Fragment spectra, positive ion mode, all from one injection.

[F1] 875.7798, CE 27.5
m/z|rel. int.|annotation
67.0546|50|C5H7+
69.0703|28|C5H9+
71.0857|35|C5H11+
81.0702|98|C6H9+
82.0735|28|
83.0857|45|C6H11+
85.1013|24|C6H13+
95.0858|100|C7H11+
96.0891|36|
97.1015|28|C7H13+
109.1017|60|C8H13+
121.1018|32|C9H13+
123.1172|32|C9H15+
135.1175|23|C10H15+
264.2413|22|
575.5015|26|
576.5073|60|
577.5131|95|C32H69N2O6+
578.5172|78|C36H68NO4+
580.5275|22|C36H70NO4+
601.5120|44|C38H67NO4+•
602.5144|54|C38H68NO4+
Assignment: Best ion formula, uncertain: C54H103N2O6+. This ion alone may not settle the call. Confidence 0.90. Observed at 20.5 min.

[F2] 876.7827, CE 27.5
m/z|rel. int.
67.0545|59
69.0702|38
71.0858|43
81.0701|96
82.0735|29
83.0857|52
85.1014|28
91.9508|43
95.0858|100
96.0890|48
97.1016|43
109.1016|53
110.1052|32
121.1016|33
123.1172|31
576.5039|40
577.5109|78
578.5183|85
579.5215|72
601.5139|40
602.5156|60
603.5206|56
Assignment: By mass alone: 123.1172 C9H15+, 121.1016 C9H13+, 109.1016 C8H13+, 97.1016 C7H13+, 95.0858 C7H11+, 85.1014 C6H13+, 83.0857 C6H11+, 81.0701 C6H9+, 71.0858 C5H11+, 69.0702 C5H9+, 67.0545 C5H7+. Observed at 20.5 min.

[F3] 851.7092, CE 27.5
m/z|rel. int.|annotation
67.0546|5|C5H7+
69.0704|4|C5H9+
71.0859|5|C5H11+
81.0704|9|C6H9+
83.0862|5|C6H11+
85.1015|3|C6H13+
91.9516|9|
93.0703|3|C7H9+
95.0861|8|C7H11+
97.1017|3|C7H13+
109.1018|6|C8H13+
123.1177|3|C9H15+
239.2390|3|C16H31O+
301.2143|3|C18H30NaO2+
549.4950|5|
551.5013|10|
571.4755|4|
573.4897|25|
575.5119|3|
595.4725|22|C37H64NaO4+
597.4827|3|
851.7127|100|precursor
Assignment: Ion C53H96NaO6+, likely [M+Na]+ of C53H96O6; structure open. Likely class: Glycerolipids. Confidence 0.84. Observed at 20.5 min.

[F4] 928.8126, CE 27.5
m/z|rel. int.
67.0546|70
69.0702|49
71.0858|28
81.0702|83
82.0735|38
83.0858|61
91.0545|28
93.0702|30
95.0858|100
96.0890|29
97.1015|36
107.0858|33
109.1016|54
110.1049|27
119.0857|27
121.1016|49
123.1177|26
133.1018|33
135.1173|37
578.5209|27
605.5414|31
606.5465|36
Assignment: By mass alone: 135.1173 C10H15+, 133.1018 C10H13+, 123.1177 C9H15+, 121.1016 C9H13+, 119.0857 C9H11+, 109.1016 C8H13+, 107.0858 C8H11+, 97.1015 C7H13+, 95.0858 C7H11+, 93.0702 C7H9+, 91.0545 C7H7+, 83.0858 C6H11+, 81.0702 C6H9+, 71.0858 C5H11+, 69.0702 C5H9+, 67.0546 C5H7+. Observed at 20.6 min.

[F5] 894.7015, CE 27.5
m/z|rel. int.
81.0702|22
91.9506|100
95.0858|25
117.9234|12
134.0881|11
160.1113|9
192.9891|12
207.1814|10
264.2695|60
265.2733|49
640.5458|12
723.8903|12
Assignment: By mass alone: 95.0858 C7H11+, 81.0702 C6H9+. Observed at 20.5 min.

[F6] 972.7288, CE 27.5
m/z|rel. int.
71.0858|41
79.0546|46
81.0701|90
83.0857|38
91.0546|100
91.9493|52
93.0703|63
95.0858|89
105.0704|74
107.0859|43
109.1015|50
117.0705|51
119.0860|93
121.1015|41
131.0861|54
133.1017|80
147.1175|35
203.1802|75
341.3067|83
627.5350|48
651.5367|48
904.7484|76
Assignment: By mass alone: 147.1175 C11H15+, 133.1017 C10H13+, 131.0861 C10H11+, 121.1015 C9H13+, 119.0860 C9H11+, 117.0705 C9H9+, 109.1015 C8H13+, 107.0859 C8H11+, 105.0704 C8H9+, 95.0858 C7H11+, 93.0703 C7H9+, 91.0546 C7H7+, 83.0857 C6H11+, 81.0701 C6H9+, 79.0546 C6H7+, 71.0858 C5H11+. The spectrum may be mixed. Observed at 20.5 min.

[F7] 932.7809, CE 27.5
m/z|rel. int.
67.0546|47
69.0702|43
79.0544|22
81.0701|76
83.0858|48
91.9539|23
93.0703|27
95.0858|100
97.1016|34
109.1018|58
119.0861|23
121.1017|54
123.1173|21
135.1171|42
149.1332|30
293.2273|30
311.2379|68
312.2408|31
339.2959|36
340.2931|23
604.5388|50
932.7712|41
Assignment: By mass alone: 149.1332 C11H17+, 135.1171 C10H15+, 123.1173 C9H15+, 121.1017 C9H13+, 119.0861 C9H11+, 109.1018 C8H13+, 97.1016 C7H13+, 95.0858 C7H11+, 93.0703 C7H9+, 83.0858 C6H11+, 81.0701 C6H9+, 79.0544 C6H7+, 69.0702 C5H9+, 67.0546 C5H7+. Observed at 20.4 min.

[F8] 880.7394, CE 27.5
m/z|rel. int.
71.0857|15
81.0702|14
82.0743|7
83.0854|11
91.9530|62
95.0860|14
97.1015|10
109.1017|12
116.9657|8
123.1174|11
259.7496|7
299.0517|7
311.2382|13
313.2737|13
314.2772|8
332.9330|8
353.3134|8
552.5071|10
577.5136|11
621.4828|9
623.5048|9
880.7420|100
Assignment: Best ion formula, uncertain: C54H99NNaO6+. This ion alone may not settle the call. Observed at 20.6 min.

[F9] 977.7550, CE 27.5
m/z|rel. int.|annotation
69.0703|24|C5H9+
79.0546|23|C6H7+
81.0701|100|C6H9+
83.0857|34|C6H11+
91.0545|27|C7H7+
93.0702|40|C7H9+
95.0858|84|C7H11+
97.1015|22|C7H13+
105.0702|22|C8H9+
107.0858|24|C8H11+
109.1016|47|C8H13+
119.0860|25|C9H11+
121.1018|34|C9H13+
123.1173|20|C9H15+
131.0859|22|C10H11+
133.1017|22|C10H13+
135.1172|25|C10H15+
175.1492|18|C13H19+
600.5079|25|
631.5621|21|C39H76NaO4+
679.5654|17|
680.5714|32|
Assignment: Best ion formula, uncertain: C63H102NaO6+. The spectrum may be mixed. Observed at 20.5 min.

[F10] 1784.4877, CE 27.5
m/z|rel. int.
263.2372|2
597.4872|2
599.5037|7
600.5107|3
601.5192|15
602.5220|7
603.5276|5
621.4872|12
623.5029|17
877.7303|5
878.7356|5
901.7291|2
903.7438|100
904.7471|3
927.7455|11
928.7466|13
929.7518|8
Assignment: Ion formula C114H200NaO12+; adduct and structure open. This ion alone may not settle the call. Some main peaks are unassigned, so the spectrum may be mixed. Observed at 20.4 min.

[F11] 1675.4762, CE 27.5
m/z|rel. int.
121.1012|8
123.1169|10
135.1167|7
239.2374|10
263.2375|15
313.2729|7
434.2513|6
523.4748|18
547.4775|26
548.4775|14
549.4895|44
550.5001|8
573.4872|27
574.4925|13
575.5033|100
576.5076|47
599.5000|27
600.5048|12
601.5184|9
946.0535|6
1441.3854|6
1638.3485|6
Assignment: Ion formula C106H196NO12+; adduct and structure open. This ion alone may not settle the call. Some main peaks are unassigned, so the spectrum may be mixed. Observed at 20.4 min.

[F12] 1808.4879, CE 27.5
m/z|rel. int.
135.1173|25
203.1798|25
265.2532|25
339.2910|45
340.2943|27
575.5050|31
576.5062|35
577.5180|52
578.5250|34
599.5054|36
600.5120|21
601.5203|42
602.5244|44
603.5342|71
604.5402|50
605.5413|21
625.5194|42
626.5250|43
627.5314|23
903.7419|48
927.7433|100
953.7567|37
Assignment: Best ion formula, uncertain: C116H200NaO12+. This ion alone may not settle the call. Some main peaks are unassigned, so the spectrum may be mixed. Observed at 20.6 min.

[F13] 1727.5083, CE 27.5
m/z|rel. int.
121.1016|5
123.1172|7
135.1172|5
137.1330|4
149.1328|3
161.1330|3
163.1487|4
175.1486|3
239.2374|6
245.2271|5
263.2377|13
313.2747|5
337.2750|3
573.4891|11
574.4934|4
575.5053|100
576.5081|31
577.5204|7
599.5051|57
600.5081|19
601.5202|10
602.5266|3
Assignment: Best ion formula, uncertain: C110H200NO12+. This ion alone may not settle the call. Some main peaks are unassigned, so the spectrum may be mixed. Observed at 20.4 min.

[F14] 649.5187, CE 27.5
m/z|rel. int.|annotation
55.0548|28|C4H7+
67.0546|66|C5H7+
69.0702|64|C5H9+
79.0545|56|C6H7+
81.0702|89|C6H9+
83.0858|51|C6H11+
91.0545|65|C7H7+
91.9541|30|
93.0703|61|C7H9+
95.0859|100|C7H11+
97.1014|32|C7H13+
105.0701|31|C8H9+
107.0859|37|C8H11+
109.1016|43|C8H13+
117.0703|30|C9H9+
119.0861|37|C9H11+
121.1017|50|C9H13+
131.0860|40|C10H11+
135.1171|47|C10H15+
145.1017|22|C11H13+
339.2897|21|C21H39O3+
649.5215|39|precursor
Assignment: Ion C43H69O4+, likely [M+H-H2O]+ of C43H70O5; structure open. Likely class: Glycerolipids. Confidence 0.88. Observed at 20.6 min.

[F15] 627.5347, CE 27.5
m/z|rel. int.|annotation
55.0548|18|C4H7+
57.0704|20|C4H9+
67.0546|66|C5H7+
69.0702|46|C5H9+
71.0856|12|C5H11+
79.0545|23|C6H7+
81.0702|94|C6H9+
83.0858|37|C6H11+
91.0546|13|C7H7+
93.0702|41|C7H9+
95.0859|100|C7H11+
97.1015|22|C7H13+
107.0859|37|C8H11+
109.1016|54|C8H13+
121.1016|47|C9H13+
123.1171|29|C9H15+
133.1011|12|C10H13+
135.1173|29|C10H15+
147.1168|12|C11H15+
149.1329|16|C11H17+
163.1489|12|C12H19+
627.5359|49|precursor
Assignment: Ion C41H71O4+, likely [M+H-H2O]+ of C41H72O5; structure open. Likely class: Glycerolipids. Confidence 0.87. Observed at 20.4 min.

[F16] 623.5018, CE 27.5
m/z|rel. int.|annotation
57.0704|91|C4H9+
67.0546|72|C5H7+
69.0703|29|C5H9+
71.0858|79|C5H11+
79.0545|47|C6H7+
81.0702|81|C6H9+
83.0858|50|C6H11+
85.1015|62|C6H13+
91.0545|64|C7H7+
93.0702|59|C7H9+
95.0858|100|C7H11+
97.1016|26|C7H13+
105.0703|35|C8H9+
107.0861|22|C8H11+
109.1015|48|C8H13+
117.0703|31|C9H9+
119.0859|42|C9H11+
131.0859|53|C10H11+
133.1017|25|C10H13+
145.1018|27|C11H13+
313.2740|35|C19H37O3+
623.5046|56|precursor
Assignment: Best ion formula, uncertain: C41H67O4+. Observed at 20.4 min.

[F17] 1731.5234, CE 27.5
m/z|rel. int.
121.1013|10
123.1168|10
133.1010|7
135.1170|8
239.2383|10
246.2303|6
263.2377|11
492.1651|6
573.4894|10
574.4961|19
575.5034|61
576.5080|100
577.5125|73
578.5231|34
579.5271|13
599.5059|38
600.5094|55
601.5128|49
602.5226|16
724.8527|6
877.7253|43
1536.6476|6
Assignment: Best ion formula, uncertain: C110H204NO12+. This ion alone may not settle the call. Some main peaks are unassigned, so the spectrum may be mixed. Observed at 20.5 min.

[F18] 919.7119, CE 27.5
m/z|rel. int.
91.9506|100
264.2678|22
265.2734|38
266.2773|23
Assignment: Best ion formula, uncertain: C57H100KO6+. This ion alone may not settle the call. Some main peaks are unassigned, so the spectrum may be mixed. Observed at 20.4 min.

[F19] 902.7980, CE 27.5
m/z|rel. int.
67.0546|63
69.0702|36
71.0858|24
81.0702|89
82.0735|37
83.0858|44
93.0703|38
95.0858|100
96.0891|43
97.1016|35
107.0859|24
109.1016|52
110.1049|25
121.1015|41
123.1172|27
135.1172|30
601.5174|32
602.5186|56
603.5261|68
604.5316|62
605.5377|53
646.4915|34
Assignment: By mass alone: 135.1172 C10H15+, 123.1172 C9H15+, 121.1015 C9H13+, 109.1016 C8H13+, 107.0859 C8H11+, 97.1016 C7H13+, 95.0858 C7H11+, 93.0703 C7H9+, 83.0858 C6H11+, 81.0702 C6H9+, 71.0858 C5H11+, 69.0702 C5H9+, 67.0546 C5H7+. Observed at 20.5 min.

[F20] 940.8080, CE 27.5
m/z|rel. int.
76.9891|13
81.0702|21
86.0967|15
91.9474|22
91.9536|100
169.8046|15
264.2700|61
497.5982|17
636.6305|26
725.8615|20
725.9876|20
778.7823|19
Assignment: By mass alone: 86.0967 C5H12N+, 81.0702 C6H9+. Observed at 20.4 min.

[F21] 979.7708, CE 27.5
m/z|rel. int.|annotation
69.0698|4|C5H9+
81.0705|4|C6H9+
91.0548|6|C7H7+
91.9526|19|
93.0705|6|C7H9+
95.0858|9|C7H11+
108.8641|7|
211.1603|5|
235.8239|4|
339.2972|4|
483.7101|4|
572.5821|5|
581.4849|4|
601.5141|5|C37H70NaO4+
623.4987|10|C39H68NaO4+
647.5047|7|
675.5385|6|
697.5217|19|
697.6469|5|
699.5305|9|C45H72NaO4+
776.2617|5|
979.7753|100|precursor
Assignment: Best ion formula, uncertain: C63H104NaO6+. A better scan would help confirm this. Confidence 0.85. Observed at 20.4 min.

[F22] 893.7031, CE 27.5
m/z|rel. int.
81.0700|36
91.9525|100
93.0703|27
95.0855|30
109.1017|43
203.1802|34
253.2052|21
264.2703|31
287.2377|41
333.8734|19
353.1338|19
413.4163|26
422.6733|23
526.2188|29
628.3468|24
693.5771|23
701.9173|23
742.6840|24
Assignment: By mass alone: 109.1017 C8H13+, 95.0855 C7H11+, 93.0703 C7H9+, 81.0700 C6H9+. Observed at 20.4 min.

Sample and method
Sample origin: Mus musculus
Instrument: Thermo Q Exactive Orbitrap
Material: blood plasma
Medium: control diet
Treatment: vehicle
Sample: diet: ctrl
Project: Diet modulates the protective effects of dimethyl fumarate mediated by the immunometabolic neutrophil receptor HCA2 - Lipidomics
